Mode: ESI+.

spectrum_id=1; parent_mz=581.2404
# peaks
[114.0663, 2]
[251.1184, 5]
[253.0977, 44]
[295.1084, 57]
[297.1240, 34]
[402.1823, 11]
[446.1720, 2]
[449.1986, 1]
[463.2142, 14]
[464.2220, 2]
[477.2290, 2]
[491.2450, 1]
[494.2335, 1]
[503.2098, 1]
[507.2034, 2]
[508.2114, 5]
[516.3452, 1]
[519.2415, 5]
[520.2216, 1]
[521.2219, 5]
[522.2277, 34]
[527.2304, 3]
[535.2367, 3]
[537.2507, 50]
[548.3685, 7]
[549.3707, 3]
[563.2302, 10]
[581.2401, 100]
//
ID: Likely formula C33H32N4O6 ([M+H]+, ion C33H33N4O6+). Estimated probability 0.75. Retention 2.5 min.
Peak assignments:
581.2401 precursor
563.2302 C33H31N4O5+ (H2O lost)
537.2507 C32H33N4O4+ (CO2 lost)
535.2367 C32H31N4O4+ (CH2O2 lost)
527.2304 C30H31N4O5+ (C3H2O lost)
519.2415 C32H31N4O3+ (CH2O3 lost)
402.1823 C24H24N3O3+ (C9H9NO3 lost)
297.1240 C17H17N2O3+
295.1084 C17H15N2O3+
253.0977 C15H13N2O2+
251.1184 C16H15N2O+

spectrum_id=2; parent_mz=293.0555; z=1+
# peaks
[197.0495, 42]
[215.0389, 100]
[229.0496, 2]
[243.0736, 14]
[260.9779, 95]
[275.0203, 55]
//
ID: Reads as inorganic or metal-containing ion. A better scan would help confirm this. Estimated probability 0.78. Retention 2.5 min.

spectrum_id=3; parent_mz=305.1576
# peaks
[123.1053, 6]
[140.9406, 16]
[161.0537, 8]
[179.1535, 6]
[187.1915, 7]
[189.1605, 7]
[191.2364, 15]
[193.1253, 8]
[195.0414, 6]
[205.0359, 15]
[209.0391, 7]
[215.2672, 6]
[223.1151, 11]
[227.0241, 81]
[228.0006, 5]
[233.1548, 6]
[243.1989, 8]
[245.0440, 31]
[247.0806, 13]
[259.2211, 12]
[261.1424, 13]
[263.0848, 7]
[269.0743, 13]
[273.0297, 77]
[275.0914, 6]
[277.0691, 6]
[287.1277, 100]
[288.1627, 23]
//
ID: Best ion formula, uncertain: C12H26NaO7+. This ion alone may not settle the call. Some main peaks are unassigned, so the spectrum may be mixed. Retention 2.6 min.

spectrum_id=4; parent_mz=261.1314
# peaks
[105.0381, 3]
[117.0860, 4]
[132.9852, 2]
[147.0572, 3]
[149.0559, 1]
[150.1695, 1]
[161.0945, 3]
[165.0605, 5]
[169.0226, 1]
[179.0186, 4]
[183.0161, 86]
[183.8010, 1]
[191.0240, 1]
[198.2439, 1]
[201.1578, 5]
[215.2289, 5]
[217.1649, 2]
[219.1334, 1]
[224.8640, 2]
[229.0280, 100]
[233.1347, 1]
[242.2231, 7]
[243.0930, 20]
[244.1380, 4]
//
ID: Ion formula C10H22NaO6+; adduct and structure open. This ion alone may not settle the call. Some main peaks are unassigned, so the spectrum may be mixed. Retention 2.7 min.

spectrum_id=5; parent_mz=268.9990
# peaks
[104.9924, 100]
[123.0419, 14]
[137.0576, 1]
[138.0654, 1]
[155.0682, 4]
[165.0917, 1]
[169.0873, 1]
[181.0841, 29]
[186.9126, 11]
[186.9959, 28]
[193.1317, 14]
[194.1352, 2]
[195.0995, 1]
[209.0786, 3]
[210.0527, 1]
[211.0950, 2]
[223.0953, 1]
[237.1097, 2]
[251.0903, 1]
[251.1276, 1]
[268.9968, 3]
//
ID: Best ion formula, uncertain: C10H7Cl2N4O+. A better scan would help confirm this. Retention 2.7 min.

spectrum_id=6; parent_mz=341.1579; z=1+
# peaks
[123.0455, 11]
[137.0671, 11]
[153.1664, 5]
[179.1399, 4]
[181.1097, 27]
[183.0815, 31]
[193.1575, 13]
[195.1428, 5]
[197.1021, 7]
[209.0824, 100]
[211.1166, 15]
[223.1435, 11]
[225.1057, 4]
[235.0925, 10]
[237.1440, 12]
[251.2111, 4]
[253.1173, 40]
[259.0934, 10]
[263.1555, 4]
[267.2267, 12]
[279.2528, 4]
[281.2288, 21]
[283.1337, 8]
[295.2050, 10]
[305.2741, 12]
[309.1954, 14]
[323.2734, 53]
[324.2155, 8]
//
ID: Best ion formula, uncertain: C15H26NaO7+. A better scan would help confirm this. Some main peaks are unassigned, so the spectrum may be mixed. Retention 2.8 min.

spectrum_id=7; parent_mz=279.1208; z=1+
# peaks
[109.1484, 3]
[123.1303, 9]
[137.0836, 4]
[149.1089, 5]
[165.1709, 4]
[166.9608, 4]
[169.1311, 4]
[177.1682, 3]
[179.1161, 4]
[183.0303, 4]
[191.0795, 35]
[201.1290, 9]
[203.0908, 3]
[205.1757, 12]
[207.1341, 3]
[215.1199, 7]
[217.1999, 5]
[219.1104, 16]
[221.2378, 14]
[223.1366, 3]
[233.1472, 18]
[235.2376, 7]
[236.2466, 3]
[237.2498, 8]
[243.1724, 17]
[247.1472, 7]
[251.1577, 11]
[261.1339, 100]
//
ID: Best ion formula, uncertain: C13H20NaO5+. A better scan would help confirm this. Some main peaks are unassigned, so the spectrum may be mixed. Retention 2.8 min.

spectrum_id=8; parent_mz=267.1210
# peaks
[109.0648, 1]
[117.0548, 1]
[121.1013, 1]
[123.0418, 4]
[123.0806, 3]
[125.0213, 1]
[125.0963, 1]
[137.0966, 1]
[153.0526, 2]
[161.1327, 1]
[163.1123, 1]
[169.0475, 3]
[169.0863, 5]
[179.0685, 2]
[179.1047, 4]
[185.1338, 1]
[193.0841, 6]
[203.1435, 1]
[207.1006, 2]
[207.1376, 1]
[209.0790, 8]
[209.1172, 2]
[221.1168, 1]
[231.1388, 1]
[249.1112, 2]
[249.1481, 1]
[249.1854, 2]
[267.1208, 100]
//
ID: Likely formula C12H20O5 ([M+Na]+, ion C12H20NaO5+). Estimated probability 0.82. Retention 2.8 min.
Peak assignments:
267.1208 precursor
249.1112 C12H18NaO4+ (H2O lost)
209.1172 C12H17O3+ (H3NaO2 lost)
209.0790 C9H14NaO4+ (C3H6O lost)
193.0841 C9H14NaO3+ (C3H6O2 lost)
179.1047 C9H16NaO2+ (C3H4O3 lost)
179.0685 C8H12NaO3+ (C4H8O2 lost)
169.0863 C9H13O3+ (C3H7NaO2 lost)
169.0475 C6H10NaO4+ (C6H10O lost)
163.1123 C11H15O+ (CH5NaO4 lost)
153.0526 C6H10NaO3+ (C6H10O2 lost)
137.0966 C9H13O+ (C3H7NaO4 lost)
125.0963 C8H13O+ (C4H7NaO4 lost)
125.0213 C4H6NaO3+ (C8H14O2 lost)
123.0806 C8H11O+ (C4H9NaO4 lost)
123.0418 C5H8NaO2+ (C7H12O3 lost)
121.1013 C9H13+ (C3H7NaO5 lost)
117.0548 C5H9O3+ (C7H11NaO2 lost)
109.0648 C7H9O+ (C5H11NaO4 lost)

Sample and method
Organism: Homo sapiens
Instrument: LTQ Velos ETD
Clinical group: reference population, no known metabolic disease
Material: blood plasma
Method: LC-MS/MS lipidomics positive mode
Data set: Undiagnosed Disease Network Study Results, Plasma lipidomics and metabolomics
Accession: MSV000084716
